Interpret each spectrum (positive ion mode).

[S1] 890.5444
72.8843 1
86.0971 20 C5H12N+
91.9320 13
102.0594 1
124.9998 10
139.0151 2
184.0735 100
185.0776 6
198.0893 13
310.7856 2
418.9269 2
759.9425 2
890.5373 12
Best ion formula, uncertain: C47H82NNaO11P+. This ion alone may not settle the call. Estimated probability 0.75. Retention 460 s.

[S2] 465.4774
57.0707 11 C4H9+
58.0659 44 C3H8N+
59.0612 40 C2H7N2+
74.0970 52 C4H12N+
84.0815 76 C5H10N+
88.1127 13 C5H14N+
89.0603 12
91.9283 19
91.9337 14
123.1169 47 C9H15+
133.0865 20
421.3537 11
425.2155 14
465.4799 100 C30H61N2O+ precursor
Best ion formula, uncertain: C30H61N2O+. Estimated probability 0.57. Retention 460 s.

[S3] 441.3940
54.0697 4
57.0707 9 C4H9+
59.0612 100
71.0863 22 C5H11+
85.1019 7 C6H13+
88.1127 9
92.9065 4
101.0604 17 C5H9O2+
102.1282 5
111.0442 19 C6H7O2+
112.0476 4
129.0549 30 C6H9O3+
147.0659 14 C6H11O4+
306.1742 4
Ion C27H53O4+, likely [M+H]+ of C27H52O4; structure open. Estimated probability 0.89. Retention 461 s.
Chance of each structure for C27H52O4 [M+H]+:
- CCCCCCCCCCCCCOC(=O)CCCCC(=O)OCCCCCCCC (in silico) (0.14)
- not listed (0.86)

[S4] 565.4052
59.0611 36
69.0705 8 C5H9+
88.1126 8
89.0606 7
91.9296 6
93.0703 6 C7H9+
95.0862 7 C7H11+
104.1077 7
105.0704 7 C8H9+
133.0651 100 C9H9O+
139.1118 6 C9H15O+ (piece *C1=C(C)C(=O)CCC1(C)C)
157.1011 5 C12H13+
185.1325 9 C14H17+
203.1434 52 C14H19O+ (piece *C=C(C)C=CC1=C(C)C(=O)CCC1(C)C)
Likely Canthaxanthin (Euglenanone), CC(C=CC=C(C)C=CC1=C(C)C(=O)CCC1(C)C)=CC=CC=C(C)C=CC=C(C)C=CC1=C(C)C(=O)CCC1(C)C (C40H52O2, [M+H]+). Class: Prenol lipids. Estimated probability 0.76. Retention 462 s.
Chance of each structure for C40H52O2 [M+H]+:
- Canthaxanthin (Euglenanone), CC(C=CC=C(C)C=CC1=C(C)C(=O)CCC1(C)C)=CC=CC=C(C)C=CC=C(C)C=CC1=C(C)C(=O)CCC1(C)C (0.76)
- CC(C=CC=C(C)C=CC1=CC(=O)C(C)CC1(C)C)=CC=CC=C(C)C=CC=C(C)C=CC1=C(C)C(=O)CCC1(C)C (0.05)
- not listed (0.19)

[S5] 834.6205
59.0607 2
60.0817 3
86.0971 20 C5H12N+
91.9325 2
104.1075 3
124.9998 14 C2H6O4P+
184.0734 100
185.0767 3
233.0774 2
244.2158 2
392.1437 2
446.3763 2
451.0074 2
784.5800 3
A weak lead: PC 37:1;O2, C45H88NO10P, [M+H]+. Estimated probability 0.50. Retention 467 s.

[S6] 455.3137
57.0705 3
59.0612 22
71.0862 5 C5H11+
85.1022 3
88.1127 5
102.1279 3
189.0156 3
200.2016 11
283.2634 5 C18H35O2+
301.1419 11 C16H22NaO4+
413.2665 100 C24H38NaO4+
414.2697 64
415.2740 3
455.3135 11 C27H44NaO4+ precursor
Best ion formula, uncertain: C27H44NaO4+. Estimated probability 0.58. Retention 467 s.
Chance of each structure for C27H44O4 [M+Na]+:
- 1-O-hexadecyl 2-O-propan-2-yl benzene-1,2-dicarboxylate, CCCCCCCCCCCCCCCCOC(=O)c1ccccc1C(=O)OC(C)C (0.29)
- not listed (0.71)

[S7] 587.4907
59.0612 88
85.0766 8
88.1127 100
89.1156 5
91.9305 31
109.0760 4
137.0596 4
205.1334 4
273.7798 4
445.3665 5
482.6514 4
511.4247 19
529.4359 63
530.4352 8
Small ions: 88.1127 C5H14N+, 85.0766 C4H9N2+, 59.0612 C2H7N2+. No confident formula. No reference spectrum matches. Retention 469 s.

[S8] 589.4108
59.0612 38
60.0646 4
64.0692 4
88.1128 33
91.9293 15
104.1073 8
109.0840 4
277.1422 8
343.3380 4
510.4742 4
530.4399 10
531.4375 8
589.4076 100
Best ion formula, uncertain: C33H58NaO7+. This ion alone may not settle the call. Retention 469 s.

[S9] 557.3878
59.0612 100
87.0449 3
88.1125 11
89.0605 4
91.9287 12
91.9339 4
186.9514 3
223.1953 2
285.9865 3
Small ions: 88.1125 C5H14N+, 59.0612 C2H7N2+. No confident formula. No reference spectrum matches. Retention 470 s.

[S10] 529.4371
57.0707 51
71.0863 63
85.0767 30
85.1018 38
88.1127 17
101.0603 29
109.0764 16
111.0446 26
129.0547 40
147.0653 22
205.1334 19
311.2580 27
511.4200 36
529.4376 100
Small ions: 109.0764 C6H9N2+, 88.1127 C5H14N+, 85.1018 C6H13+, 85.0767 C4H9N2+, 71.0863 C5H11+, 57.0707 C4H9+. Tentative formulas, best first: C33H57N2O3+ (score 0.35, explains 78%). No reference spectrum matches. Retention 471 s.

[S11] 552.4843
57.0706 22 C4H9+
59.0611 24
71.0862 34 C5H11+
73.0654 7 C4H9O+
85.1018 23 C6H13+
88.1125 7
89.0603 100
91.9271 16
91.9337 21
133.0863 39
177.1126 7
283.1753 17 C12H27O7+
535.4562 55 C30H63O7+
536.4637 7
Tentatively CCCCCCCCCCCCCCCCCCOCCOCCOCCOCCOCCOCCO or a related isomer (C30H62O7, [M+NH4]+). Class: Organooxygen compounds. Estimated probability 0.64. Retention 474 s.
Chance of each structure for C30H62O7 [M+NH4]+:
- CCCCCCCCCCCCCCCCCCOCCOCCOCCOCCOCCOCCO (0.64)
- not listed (0.36)

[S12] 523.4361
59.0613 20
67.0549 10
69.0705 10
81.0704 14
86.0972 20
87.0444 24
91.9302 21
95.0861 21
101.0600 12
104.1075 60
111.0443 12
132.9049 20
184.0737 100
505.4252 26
Small ions: 104.1075 C5H14NO+, 95.0861 C7H11+, 87.0444 C4H7O2+, 86.0972 C5H12N+, 81.0704 C6H9+, 69.0705 C5H9+, 67.0549 C5H7+, 59.0613 C2H7N2+. Commonly read as 104.1075 (choline), though other structures fit. No confident formula. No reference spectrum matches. Retention 476 s.

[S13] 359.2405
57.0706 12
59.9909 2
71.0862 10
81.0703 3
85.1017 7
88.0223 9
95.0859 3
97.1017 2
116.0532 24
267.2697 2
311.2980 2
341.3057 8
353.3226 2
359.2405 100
The ion is C17H36NaO6+. This ion alone may not settle the call. Retention 478 s.

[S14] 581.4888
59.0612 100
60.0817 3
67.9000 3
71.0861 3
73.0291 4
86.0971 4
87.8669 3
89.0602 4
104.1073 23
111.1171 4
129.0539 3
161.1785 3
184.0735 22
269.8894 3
Small ions: 104.1073 C5H14NO+, 59.0612 C2H7N2+. Commonly read as 104.1073 (choline), though other structures fit. Tentative formulas, best first: C34H65N2O5+ (score 0.46, explains 83%). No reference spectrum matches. Retention 478 s.

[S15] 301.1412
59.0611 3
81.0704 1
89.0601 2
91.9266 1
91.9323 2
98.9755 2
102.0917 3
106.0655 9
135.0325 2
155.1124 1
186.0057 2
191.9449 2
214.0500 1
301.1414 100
Small ions: 106.0655 C7H8N+, 89.0601 C4H9O2+, 81.0704 C6H9+, 59.0611 C2H7N2+. Commonly read as 89.0601 (polyethylene glycol unit), though other structures fit. No confident formula. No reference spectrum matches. Retention 479 s.

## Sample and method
Organism or sample type: Homo sapiens
Instrument: Q-Exactive
Preparation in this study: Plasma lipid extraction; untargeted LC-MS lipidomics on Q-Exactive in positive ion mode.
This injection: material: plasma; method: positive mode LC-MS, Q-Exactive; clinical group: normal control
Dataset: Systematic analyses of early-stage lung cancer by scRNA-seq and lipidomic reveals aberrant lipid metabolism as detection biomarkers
